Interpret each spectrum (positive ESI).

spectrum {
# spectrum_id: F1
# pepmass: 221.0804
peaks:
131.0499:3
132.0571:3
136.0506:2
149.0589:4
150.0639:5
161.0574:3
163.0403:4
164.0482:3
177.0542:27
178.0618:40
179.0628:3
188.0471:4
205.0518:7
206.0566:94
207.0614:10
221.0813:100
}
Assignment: Likely Eugenitin, COc1cc2oc(C)cc(=O)c2c(O)c1C or a close isomer (C12H12O4, [M+H]+). Likely class: Benzopyrans. It comes off at 5.1 min.
Assigned peaks: 149.0589: C9H9O2+ loss of C3H4O2; 177.0542: C10H9O3+ loss of C2H4O; 178.0618: C10H10O3+•; 206.0566: C11H10O4+•; 221.0813: C12H13O4+ (precursor)
Ranked candidates for C12H12O4 [M+H]+: Eugenitin, COc1cc2oc(C)cc(=O)c2c(O)c1C (0.31); 2,6-dimethyl-5-methoxyl-7-hydroxylchromone, COc1c(C)c(O)cc2oc(C)cc(=O)c12 (0.06); Isoeugenitin, COc1cc(O)c2c(=O)cc(C)oc2c1C (0.04); something else (0.59)

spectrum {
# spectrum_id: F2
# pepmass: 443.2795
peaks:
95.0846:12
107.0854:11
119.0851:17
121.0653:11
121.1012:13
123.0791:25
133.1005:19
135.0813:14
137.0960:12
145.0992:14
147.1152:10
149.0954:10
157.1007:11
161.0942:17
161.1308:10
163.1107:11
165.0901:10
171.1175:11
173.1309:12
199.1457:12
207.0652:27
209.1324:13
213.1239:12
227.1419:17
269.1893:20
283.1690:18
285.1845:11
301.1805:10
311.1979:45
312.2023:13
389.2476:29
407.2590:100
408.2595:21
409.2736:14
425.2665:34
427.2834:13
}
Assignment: The ion is C27H39O5+. It comes off at 4.3 min.

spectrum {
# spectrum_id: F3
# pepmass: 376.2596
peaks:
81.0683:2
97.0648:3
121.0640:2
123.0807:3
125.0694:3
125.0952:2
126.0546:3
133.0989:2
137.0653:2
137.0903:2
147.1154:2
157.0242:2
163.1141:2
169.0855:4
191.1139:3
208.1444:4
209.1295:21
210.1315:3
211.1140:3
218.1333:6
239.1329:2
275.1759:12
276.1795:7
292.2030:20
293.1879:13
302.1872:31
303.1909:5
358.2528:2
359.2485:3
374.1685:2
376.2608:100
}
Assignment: [M+H]+ of C21H33N3O3; best candidate, uncertain: CC(C)(C)C(=O)Nc1cc(NC(=O)C(C)(C)C)cc(NC(=O)C(C)(C)C)c1. Likely class: Benzene and substituted derivatives. It comes off at 4.5 min.
Assigned peaks: 97.0648: C6H9O+; 121.0640: C8H9O+; 125.0952: C8H13O+; 126.0546: C6H8NO2+; 169.0855: C9H13O3+; 208.1444: C11H18N3O+; 292.2030: C18H28O3+•; 293.1879: C19H23N3+•; 302.1872: C19H26O3+•; 376.2608: C21H34N3O3+ (precursor)
Ranked candidates for C21H33N3O3 [M+H]+: CC(C)(C)C(=O)Nc1cc(NC(=O)C(C)(C)C)cc(NC(=O)C(C)(C)C)c1 (0.68); something else (0.32)

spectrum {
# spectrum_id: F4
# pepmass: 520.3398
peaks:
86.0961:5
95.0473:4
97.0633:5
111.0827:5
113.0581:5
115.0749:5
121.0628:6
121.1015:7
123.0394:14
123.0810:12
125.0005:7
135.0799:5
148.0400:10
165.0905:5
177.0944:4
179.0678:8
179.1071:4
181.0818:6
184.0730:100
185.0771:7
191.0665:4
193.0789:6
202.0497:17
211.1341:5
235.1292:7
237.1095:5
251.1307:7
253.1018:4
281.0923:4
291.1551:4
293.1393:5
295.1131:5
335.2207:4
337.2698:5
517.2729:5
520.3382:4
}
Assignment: Likely the lipid LPC 18:2 (C26H50NO7P, [M+H]+). It comes off at 4.8 min.
Assigned peaks: 86.0961: C5H12N+; 115.0749: C6H11O2+; 121.1015: C9H13+; 135.0799: C9H11O+; 165.0905: C10H13O2+; 184.0730: C5H15NO4P+; 202.0497: C11H8NO3+; 520.3382: C26H51NO7P+ (precursor)

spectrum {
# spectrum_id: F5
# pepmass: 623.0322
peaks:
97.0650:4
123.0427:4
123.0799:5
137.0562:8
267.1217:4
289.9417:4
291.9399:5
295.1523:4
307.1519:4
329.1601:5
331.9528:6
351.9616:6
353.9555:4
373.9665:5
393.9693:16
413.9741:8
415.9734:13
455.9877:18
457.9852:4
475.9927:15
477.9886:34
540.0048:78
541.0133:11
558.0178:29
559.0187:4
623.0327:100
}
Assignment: Low-mass fragments fit 97.0650 C6H9O+. It comes off at 5.0 min.

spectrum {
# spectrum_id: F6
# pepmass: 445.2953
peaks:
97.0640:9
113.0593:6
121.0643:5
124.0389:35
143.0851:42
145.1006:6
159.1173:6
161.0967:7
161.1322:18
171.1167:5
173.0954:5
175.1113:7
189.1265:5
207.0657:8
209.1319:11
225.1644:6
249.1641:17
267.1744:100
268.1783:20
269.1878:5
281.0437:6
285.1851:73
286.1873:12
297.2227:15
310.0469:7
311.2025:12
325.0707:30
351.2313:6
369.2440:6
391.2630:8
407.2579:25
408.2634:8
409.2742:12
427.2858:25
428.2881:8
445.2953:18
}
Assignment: C27H41O5+; most likely C27H40O5 as [M+H]+. No structure assigned. It comes off at 4.4 min.
Assigned peaks: 97.0640: C6H9O+; 113.0593: C6H9O2+; 121.0643: C8H9O+; 143.0851: C11H11+; 145.1006: C11H13+; 159.1173: C12H15+; 161.0967: C11H13O+; 161.1322: C12H17+; 171.1167: C13H15+; 173.0954: C12H13O+; 175.1113: C12H15O+; 189.1265: C13H17O+; 209.1319: C16H17+; 267.1744: C19H23O+; 285.1851: C19H25O2+; 351.2313: C24H31O2+ loss of C3H10O3; 391.2630: C27H35O2+ loss of 3 H2O; 409.2742: C27H37O3+ loss of 2 H2O; 445.2953: C27H41O5+ (precursor)
Ranked candidates for C27H40O5 [M+H]+: C=C1CCC2(OC1)OC1CC3C4CC=C5CC(O)CC(O)C5(C)C4C(O)CC3(C)C1C2C (0.14); CC1C2C(CC3C4CC=C5CC(O)CCC5(C)C4C(=O)CC32C)OC12CCC(C)(CO)O2 (0.11); something else (0.75)

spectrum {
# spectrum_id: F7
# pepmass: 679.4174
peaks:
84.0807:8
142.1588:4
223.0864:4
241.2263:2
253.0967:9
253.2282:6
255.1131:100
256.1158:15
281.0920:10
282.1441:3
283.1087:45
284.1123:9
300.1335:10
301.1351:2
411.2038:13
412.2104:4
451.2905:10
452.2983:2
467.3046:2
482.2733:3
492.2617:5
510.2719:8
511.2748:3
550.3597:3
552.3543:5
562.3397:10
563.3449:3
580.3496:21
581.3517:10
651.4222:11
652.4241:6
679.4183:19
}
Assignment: Losses from the precursor: CO to 651.4222. Low-mass fragments fit 84.0807 C5H10N+. It comes off at 4.8 min.

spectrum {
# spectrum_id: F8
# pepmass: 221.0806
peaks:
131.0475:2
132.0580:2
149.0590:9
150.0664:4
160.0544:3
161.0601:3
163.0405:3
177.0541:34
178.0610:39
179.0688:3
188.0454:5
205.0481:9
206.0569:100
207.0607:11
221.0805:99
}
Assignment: Likely Eugenitin, COc1cc2oc(C)cc(=O)c2c(O)c1C or a close isomer (C12H12O4, [M+H]+). Likely class: Benzopyrans. It comes off at 4.5 min.
Assigned peaks: 149.0590: C9H9O2+ loss of C3H4O2; 177.0541: C10H9O3+ loss of C2H4O; 178.0610: C10H10O3+•; 205.0481: C11H9O4+ loss of CH4; 206.0569: C11H10O4+•; 221.0805: C12H13O4+ (precursor)
Ranked candidates for C12H12O4 [M+H]+: Eugenitin, COc1cc2oc(C)cc(=O)c2c(O)c1C (0.31); 2,6-dimethyl-5-methoxyl-7-hydroxylchromone, COc1c(C)c(O)cc2oc(C)cc(=O)c12 (0.06); Isoeugenitin, COc1cc(O)c2c(=O)cc(C)oc2c1C (0.04); something else (0.59)

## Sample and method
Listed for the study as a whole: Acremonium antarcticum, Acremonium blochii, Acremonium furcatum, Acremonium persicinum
Mass spectrometer: impact HD
Preparation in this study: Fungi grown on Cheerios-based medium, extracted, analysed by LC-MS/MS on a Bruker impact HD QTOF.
Method: LC-MS/MS, Bruker impact HD
Medium: Cheerios-based medium
Study: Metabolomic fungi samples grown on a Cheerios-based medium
